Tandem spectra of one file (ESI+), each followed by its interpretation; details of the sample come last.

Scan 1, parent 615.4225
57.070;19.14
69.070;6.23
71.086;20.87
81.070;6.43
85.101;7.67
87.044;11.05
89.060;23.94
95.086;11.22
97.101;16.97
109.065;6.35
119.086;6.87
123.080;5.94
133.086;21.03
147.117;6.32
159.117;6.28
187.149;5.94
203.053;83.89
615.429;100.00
Small ions: 159.117 C12H15+, 147.117 C11H15+, 133.086 C6H13O3+, 123.080 C8H11O+, 119.086 C9H11+, 109.065 C7H9O+, 97.101 C7H13+, 95.086 C7H11+, 89.060 C4H9O2+, 87.044 C4H7O2+, 85.101 C6H13+, 81.070 C6H9+, 71.086 C5H11+, 69.070 C5H9+, 57.070 C4H9+. Candidate ion formulas, none certain: C35H60NaO7+ (score 0.12, explains 93%). RT = 474 s

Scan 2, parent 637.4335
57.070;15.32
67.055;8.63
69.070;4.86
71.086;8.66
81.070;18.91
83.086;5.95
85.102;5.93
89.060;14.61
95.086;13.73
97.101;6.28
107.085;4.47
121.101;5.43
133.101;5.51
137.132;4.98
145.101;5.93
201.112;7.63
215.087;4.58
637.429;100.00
Small ions: 145.101 C11H13+, 137.132 C10H17+, 133.101 C10H13+, 107.085 C8H11+, 97.101 C7H13+, 95.086 C7H11+, 89.060 C4H9O2+, 85.102 C6H13+, 83.086 C6H11+, 81.070 C6H9+, 71.086 C5H11+, 69.070 C5H9+, 67.055 C5H7+, 57.070 C4H9+. RT = 464 s

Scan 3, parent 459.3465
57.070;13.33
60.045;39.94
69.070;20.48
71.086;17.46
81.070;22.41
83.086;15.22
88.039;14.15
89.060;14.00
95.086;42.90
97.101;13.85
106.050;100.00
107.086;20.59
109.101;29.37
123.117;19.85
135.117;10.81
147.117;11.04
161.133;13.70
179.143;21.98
Composition C29H47O4+; not identified further. This scan alone may not settle the call. (p = 0.98). RT = 491 s.
Peak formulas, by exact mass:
  179.143: C12H19O+
  161.133: C12H17+
  147.117: C11H15+
  135.117: C10H15+
  123.117: C9H15+
  109.101: C8H13+
  107.086: C8H11+
  97.101: C7H13+
  95.086: C7H11+
  83.086: C6H11+
  81.070: C6H9+
  71.086: C5H11+
  69.070: C5H9+
  57.070: C4H9+

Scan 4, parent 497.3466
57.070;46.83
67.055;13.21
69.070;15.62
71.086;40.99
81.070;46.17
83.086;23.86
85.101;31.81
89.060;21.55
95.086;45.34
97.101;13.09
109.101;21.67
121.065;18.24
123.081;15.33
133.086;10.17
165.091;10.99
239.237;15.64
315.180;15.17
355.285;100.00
Best ion formula, uncertain: C28H49O7+. (p = 0.63). RT = 471 s.
Peak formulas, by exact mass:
  355.285: C21H39O4+
  315.180: C16H27O6+
  239.237: C16H31O+
  165.091: C10H13O2+
  123.081: C8H11O+
  121.065: C8H9O+
  109.101: C8H13+
  97.101: C7H13+
  95.086: C7H11+
  85.101: C6H13+
  83.086: C6H11+
  81.070: C6H9+
  71.086: C5H11+
  69.070: C5H9+
  67.055: C5H7+
  57.070: C4H9+

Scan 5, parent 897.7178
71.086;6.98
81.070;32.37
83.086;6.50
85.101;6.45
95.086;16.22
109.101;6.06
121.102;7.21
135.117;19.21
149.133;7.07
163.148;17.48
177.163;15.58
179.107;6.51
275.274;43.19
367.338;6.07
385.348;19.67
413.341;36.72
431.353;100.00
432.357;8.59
Best ion formula, uncertain: C56H97O8+. (p = 0.80). RT = 485 s.
Peak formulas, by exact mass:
  431.353: C28H47O3+
  413.341: C28H45O2+
  385.348: C27H45O+
  367.338: C27H43+
  275.274: C20H35+
  179.107: C11H15O2+
  177.163: C13H21+
  163.148: C12H19+
  149.133: C11H17+
  135.117: C10H15+
  109.101: C8H13+
  95.086: C7H11+
  85.101: C6H13+
  83.086: C6H11+
  81.070: C6H9+
  71.086: C5H11+

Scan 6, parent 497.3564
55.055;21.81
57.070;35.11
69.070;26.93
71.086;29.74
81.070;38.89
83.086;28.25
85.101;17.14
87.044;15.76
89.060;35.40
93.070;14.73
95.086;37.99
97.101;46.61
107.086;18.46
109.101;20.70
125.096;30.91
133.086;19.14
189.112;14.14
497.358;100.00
Small ions: 133.086 C6H13O3+, 109.101 C8H13+, 107.086 C8H11+, 97.101 C7H13+, 95.086 C7H11+, 93.070 C7H9+, 89.060 C4H9O2+, 87.044 C4H7O2+, 85.101 C6H13+, 83.086 C6H11+, 81.070 C6H9+, 71.086 C5H11+, 69.070 C5H9+, 57.070 C4H9+, 55.055 C4H7+. Candidate ion formulas, none certain: C27H49N2O6+ (score 0.14, explains 100%). RT = 460 s

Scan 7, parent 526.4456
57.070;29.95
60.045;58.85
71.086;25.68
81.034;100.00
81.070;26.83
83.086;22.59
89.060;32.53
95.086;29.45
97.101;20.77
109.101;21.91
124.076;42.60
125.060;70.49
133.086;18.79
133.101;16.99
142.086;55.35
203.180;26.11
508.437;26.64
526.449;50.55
Mass differences fit H2O to 508.437. Small ions: 142.086 C7H12NO2+, 133.101 C10H13+, 133.086 C6H13O3+, 125.060 C7H9O2+, 124.076 C7H10NO+, 109.101 C8H13+, 97.101 C7H13+, 95.086 C7H11+, 89.060 C4H9O2+, 83.086 C6H11+, 81.070 C6H9+, 81.034 C5H5O+, 71.086 C5H11+, 60.045 C2H6NO+, 57.070 C4H9+. RT = 505 s

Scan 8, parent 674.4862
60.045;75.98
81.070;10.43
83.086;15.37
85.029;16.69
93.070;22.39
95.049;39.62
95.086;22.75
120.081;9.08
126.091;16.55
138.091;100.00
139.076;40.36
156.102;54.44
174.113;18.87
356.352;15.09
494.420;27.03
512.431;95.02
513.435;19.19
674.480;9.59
Small ions: 174.113 C8H16NO3+, 156.102 C8H14NO2+, 138.091 C8H12NO+, 126.091 C7H12NO+, 120.081 C8H10N+, 95.086 C7H11+, 95.049 C6H7O+, 93.070 C7H9+, 85.029 C4H5O2+, 83.086 C6H11+, 81.070 C6H9+, 60.045 C2H6NO+. RT = 476 s

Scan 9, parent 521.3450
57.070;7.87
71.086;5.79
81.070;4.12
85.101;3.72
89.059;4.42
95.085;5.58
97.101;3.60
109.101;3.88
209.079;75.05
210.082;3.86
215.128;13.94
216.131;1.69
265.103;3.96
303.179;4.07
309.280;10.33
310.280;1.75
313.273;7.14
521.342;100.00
Best ion formula, uncertain: C28H50NaO7+. RT = 502 s.
Peak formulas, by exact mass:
  521.342: precursor
  313.273: C19H37O3+
  309.280: C20H37O2+
  303.179: C13H28NaO6+
  215.128: C11H19O4+
  209.079: C9H14NaO4+
  109.101: C8H13+
  97.101: C7H13+
  95.085: C7H11+
  85.101: C6H13+
  81.070: C6H9+
  71.086: C5H11+
  57.070: C4H9+

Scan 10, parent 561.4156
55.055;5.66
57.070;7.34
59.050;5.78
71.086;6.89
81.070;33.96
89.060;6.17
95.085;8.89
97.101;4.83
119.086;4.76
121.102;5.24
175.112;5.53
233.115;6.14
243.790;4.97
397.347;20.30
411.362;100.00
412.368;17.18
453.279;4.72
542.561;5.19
Best ion formula, uncertain: C34H57O6+. (p = 0.51). RT = 503 s.
Peak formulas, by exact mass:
  411.362: C29H47O+
  397.347: C28H45O+
  175.112: C12H15O+
  119.086: C9H11+
  97.101: C7H13+
  95.085: C7H11+
  81.070: C6H9+
  71.086: C5H11+
  59.050: C3H7O+
  57.070: C4H9+
  55.055: C4H7+

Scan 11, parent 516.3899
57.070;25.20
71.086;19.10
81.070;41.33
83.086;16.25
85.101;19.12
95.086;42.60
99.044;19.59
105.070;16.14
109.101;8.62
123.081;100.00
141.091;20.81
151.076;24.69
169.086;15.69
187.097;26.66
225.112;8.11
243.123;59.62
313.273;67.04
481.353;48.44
Best ion formula, uncertain: C28H54NO7+. RT = 506 s.
Peak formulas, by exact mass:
  481.353: C28H49O6+
  313.273: C19H37O3+
  243.123: C12H19O5+
  225.112: C12H17O4+
  187.097: C9H15O4+
  169.086: C9H13O3+
  151.076: C9H11O2+
  141.091: C8H13O2+
  123.081: C8H11O+
  109.101: C8H13+
  105.070: C8H9+
  99.044: C5H7O2+
  95.086: C7H11+
  85.101: C6H13+
  83.086: C6H11+
  81.070: C6H9+
  71.086: C5H11+
  57.070: C4H9+

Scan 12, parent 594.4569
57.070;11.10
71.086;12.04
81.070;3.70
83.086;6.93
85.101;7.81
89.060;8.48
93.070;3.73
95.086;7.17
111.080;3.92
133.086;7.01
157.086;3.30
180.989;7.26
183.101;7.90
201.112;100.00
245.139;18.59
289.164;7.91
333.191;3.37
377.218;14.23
Best ion formula, uncertain: C31H64NO9+. (p = 0.54). RT = 483 s.
Peak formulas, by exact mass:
  289.164: C14H25O6+
  245.139: C12H21O5+
  201.112: C10H17O4+
  183.101: C10H15O3+
  95.086: C7H11+
  85.101: C6H13+
  83.086: C6H11+
  71.086: C5H11+
  57.070: C4H9+
Chance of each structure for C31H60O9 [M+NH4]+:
  CCCCCCCCCCCCCOCCOCCOCCOCCOCCOC(=O)CCCCCCC(=O)O (in silico) (10%)
  something else (90%)

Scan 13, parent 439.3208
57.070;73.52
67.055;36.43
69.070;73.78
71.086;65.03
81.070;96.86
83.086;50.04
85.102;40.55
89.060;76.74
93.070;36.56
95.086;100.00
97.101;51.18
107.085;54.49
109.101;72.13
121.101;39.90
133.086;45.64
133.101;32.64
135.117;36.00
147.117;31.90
Small ions: 147.117 C11H15+, 135.117 C10H15+, 133.101 C10H13+, 133.086 C6H13O3+, 109.101 C8H13+, 107.085 C8H11+, 97.101 C7H13+, 95.086 C7H11+, 93.070 C7H9+, 89.060 C4H9O2+, 85.102 C6H13+, 83.086 C6H11+, 81.070 C6H9+, 71.086 C5H11+, 69.070 C5H9+, 67.055 C5H7+, 57.070 C4H9+. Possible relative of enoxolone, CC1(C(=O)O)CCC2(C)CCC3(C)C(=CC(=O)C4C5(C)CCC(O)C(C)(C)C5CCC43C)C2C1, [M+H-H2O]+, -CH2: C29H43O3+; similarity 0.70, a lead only. RT = 461 s

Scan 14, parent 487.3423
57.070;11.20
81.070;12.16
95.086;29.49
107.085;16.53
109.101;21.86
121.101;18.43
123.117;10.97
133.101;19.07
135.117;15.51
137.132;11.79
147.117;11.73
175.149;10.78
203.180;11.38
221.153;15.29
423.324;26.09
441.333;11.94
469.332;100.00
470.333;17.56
Ion C30H47O5+, likely [M+H]+ of C30H46O5; structure open. This scan alone may not settle the call. (p = 0.81). RT = 456 s.
Peak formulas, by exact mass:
  469.332: C30H45O4+
  423.324: C29H43O2+
  221.153: C14H21O2+
  203.180: C15H23+
  175.149: C13H19+
  147.117: C11H15+
  137.132: C10H17+
  135.117: C10H15+
  133.101: C10H13+
  123.117: C9H15+
  109.101: C8H13+
  107.085: C8H11+
  95.086: C7H11+
  81.070: C6H9+
  57.070: C4H9+

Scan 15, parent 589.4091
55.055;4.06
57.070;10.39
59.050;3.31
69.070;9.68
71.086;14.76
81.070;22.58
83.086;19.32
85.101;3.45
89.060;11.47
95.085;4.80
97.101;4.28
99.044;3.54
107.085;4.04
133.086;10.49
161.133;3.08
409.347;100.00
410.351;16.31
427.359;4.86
[M+H]+ of C35H56O7; a weak lead is CCC(C=CC(C)C1CCC2C3C(=O)C=C4CC(OC5OC(CO)C(O)C(O)C5O)CCC4(C)C3CCC12C)C(C)C or something close to it. Class: Steroids and steroid derivatives. (p = 0.50). RT = 459 s.
Peak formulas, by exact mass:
  427.359: C29H47O2+
  409.347: C29H45O+
  107.085: C8H11+
  97.101: C7H13+
  95.085: C7H11+
  83.086: C6H11+
  81.070: C6H9+
  71.086: C5H11+
  69.070: C5H9+
  57.070: C4H9+
  55.055: C4H7+
Chance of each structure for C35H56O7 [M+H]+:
  CCC(C=CC(C)C1CCC2C3C(=O)C=C4CC(OC5OC(CO)C(O)C(O)C5O)CCC4(C)C3CCC12C)C(C)C (40%)
  COC12CC=C3C(=CCC4(C)C3CCC4C(C)C=CC(C)C(C)C)C1(C)CCC(OC1OC(CO)C(O)C(O)C1O)C2 (5%)
  something else (55%)

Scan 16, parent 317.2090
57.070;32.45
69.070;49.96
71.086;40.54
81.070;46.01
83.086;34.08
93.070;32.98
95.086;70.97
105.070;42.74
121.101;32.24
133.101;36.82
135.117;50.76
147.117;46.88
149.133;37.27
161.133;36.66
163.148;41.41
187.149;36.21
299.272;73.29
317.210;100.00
Small ions: 163.148 C12H19+, 161.133 C12H17+, 149.133 C11H17+, 147.117 C11H15+, 135.117 C10H15+, 133.101 C10H13+, 105.070 C8H9+, 95.086 C7H11+, 93.070 C7H9+, 83.086 C6H11+, 81.070 C6H9+, 71.086 C5H11+, 69.070 C5H9+, 57.070 C4H9+. RT = 457 s

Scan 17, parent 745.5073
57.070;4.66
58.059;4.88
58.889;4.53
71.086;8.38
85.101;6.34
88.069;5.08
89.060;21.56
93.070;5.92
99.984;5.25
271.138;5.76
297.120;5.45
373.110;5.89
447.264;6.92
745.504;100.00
Small ions: 93.070 C7H9+, 89.060 C4H9O2+, 85.101 C6H13+, 71.086 C5H11+, 57.070 C4H9+. RT = 480 s

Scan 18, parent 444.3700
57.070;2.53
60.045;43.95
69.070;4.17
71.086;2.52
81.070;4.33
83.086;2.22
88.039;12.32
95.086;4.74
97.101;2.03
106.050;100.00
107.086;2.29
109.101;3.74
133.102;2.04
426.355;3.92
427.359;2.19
Small ions: 106.050 C3H8NO3+, 88.039 C3H6NO2+, 60.045 C2H6NO+. RT = 473 s

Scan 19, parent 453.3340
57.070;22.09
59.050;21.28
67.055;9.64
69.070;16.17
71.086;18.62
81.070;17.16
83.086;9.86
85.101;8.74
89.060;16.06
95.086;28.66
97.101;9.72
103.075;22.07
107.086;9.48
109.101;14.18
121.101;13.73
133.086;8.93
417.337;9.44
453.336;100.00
Best ion formula, uncertain: C30H45O3+. This scan alone may not settle the call. (p = 0.86). RT = 481 s.
Peak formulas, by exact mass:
  453.336: precursor
  109.101: C8H13+
  107.086: C8H11+
  103.075: C5H11O2+
  97.101: C7H13+
  95.086: C7H11+
  85.101: C6H13+
  83.086: C6H11+
  81.070: C6H9+
  71.086: C5H11+
  69.070: C5H9+
  67.055: C5H7+
  59.050: C3H7O+
  57.070: C4H9+

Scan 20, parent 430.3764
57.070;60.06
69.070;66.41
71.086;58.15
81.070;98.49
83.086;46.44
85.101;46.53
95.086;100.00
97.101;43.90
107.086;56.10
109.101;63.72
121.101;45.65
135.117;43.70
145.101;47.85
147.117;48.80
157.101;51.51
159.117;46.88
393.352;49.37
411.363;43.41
Best ion formula, uncertain: C29H49O2+. The selected precursor is its M+1 isotope peak. (p = 0.83). RT = 502 s

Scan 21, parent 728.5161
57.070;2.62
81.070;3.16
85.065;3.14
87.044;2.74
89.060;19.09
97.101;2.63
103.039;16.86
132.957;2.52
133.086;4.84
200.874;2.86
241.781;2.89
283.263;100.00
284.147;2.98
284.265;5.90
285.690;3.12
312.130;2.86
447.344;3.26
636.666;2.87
[M+NH4]+ of C36H70O13; a weak lead is CCCCCCCCCCCCCCCC(=O)OCCOCCOCCOCCOCCOCCOCCOCCOCCOCC(=O)O or something close to it. Class: Carboxylic acids and derivatives. (p = 0.66). RT = 486 s.
Peak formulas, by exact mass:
  283.263: C18H35O2+
  133.086: C6H13O3+
  103.039: C4H7O3+
  89.060: C4H9O2+
Chance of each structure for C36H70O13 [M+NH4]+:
  CCCCCCCCCCCCCCCC(=O)OCCOCCOCCOCCOCCOCCOCCOCCOCCOCC(=O)O (66%)
  something else (34%)

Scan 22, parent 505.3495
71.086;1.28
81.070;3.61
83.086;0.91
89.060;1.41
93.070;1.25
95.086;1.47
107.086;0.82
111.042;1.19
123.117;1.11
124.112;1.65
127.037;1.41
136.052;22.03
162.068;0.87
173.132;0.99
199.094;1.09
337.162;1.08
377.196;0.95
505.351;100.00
Best ion formula, uncertain: C30H49O6+. This scan alone may not settle the call. (p = 0.57). RT = 468 s.
Peak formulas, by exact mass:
  505.351: precursor
  377.196: C21H29O6+
  173.132: C13H17+
  136.052: C8H8O2+•
  123.117: C9H15+
  95.086: C7H11+
  93.070: C7H9+
  83.086: C6H11+
  81.070: C6H9+
  71.086: C5H11+

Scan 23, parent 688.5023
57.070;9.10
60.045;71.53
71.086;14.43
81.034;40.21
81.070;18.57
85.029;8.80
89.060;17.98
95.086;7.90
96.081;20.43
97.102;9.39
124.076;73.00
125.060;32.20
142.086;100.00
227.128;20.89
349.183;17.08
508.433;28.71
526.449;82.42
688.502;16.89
Mass differences fit C6H10O5 to 526.449. Small ions: 142.086 C7H12NO2+, 125.060 C7H9O2+, 124.076 C7H10NO+, 97.102 C7H13+, 96.081 C6H10N+, 95.086 C7H11+, 89.060 C4H9O2+, 85.029 C4H5O2+, 81.070 C6H9+, 81.034 C5H5O+, 71.086 C5H11+, 60.045 C2H6NO+, 57.070 C4H9+. RT = 505 s

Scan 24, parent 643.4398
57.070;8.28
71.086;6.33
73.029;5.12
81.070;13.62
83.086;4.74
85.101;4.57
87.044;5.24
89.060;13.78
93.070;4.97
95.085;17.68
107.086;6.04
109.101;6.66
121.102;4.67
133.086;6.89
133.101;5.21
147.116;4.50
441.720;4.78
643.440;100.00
Small ions: 133.101 C10H13+, 133.086 C6H13O3+, 109.101 C8H13+, 107.086 C8H11+, 95.085 C7H11+, 93.070 C7H9+, 89.060 C4H9O2+, 87.044 C4H7O2+, 85.101 C6H13+, 83.086 C6H11+, 81.070 C6H9+, 73.029 C3H5O2+, 71.086 C5H11+, 57.070 C4H9+. Candidate ion formulas, none certain: C35H63O10+ (score 0.20, explains 88%). RT = 474 s

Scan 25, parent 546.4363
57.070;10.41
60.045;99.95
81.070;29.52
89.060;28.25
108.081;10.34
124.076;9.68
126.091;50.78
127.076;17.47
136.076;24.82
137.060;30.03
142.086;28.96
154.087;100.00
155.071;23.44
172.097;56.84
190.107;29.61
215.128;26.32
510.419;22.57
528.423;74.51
Best ion formula, uncertain: C30H60NO7+. Another ion of the same compound would help confirm this. (p = 0.75). RT = 487 s.
Peak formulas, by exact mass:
  215.128: C11H19O4+
  190.107: C8H16NO4+
  172.097: C8H14NO3+
  155.071: C8H11O3+
  154.087: C8H12NO2+
  142.086: C7H12NO2+
  137.060: C8H9O2+
  136.076: C8H10NO+
  127.076: C7H11O2+
  126.091: C7H12NO+
  124.076: C7H10NO+
  108.081: C7H10N+
  81.070: C6H9+
  60.045: C2H6NO+
  57.070: C4H9+

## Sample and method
MS platform: Q Exactive
Method: C18 RP-UHPLC Q Exactive positive
Run type: blank
Title: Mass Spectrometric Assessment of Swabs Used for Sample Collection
Tags: Swab, metabolomics, GNPS, feces
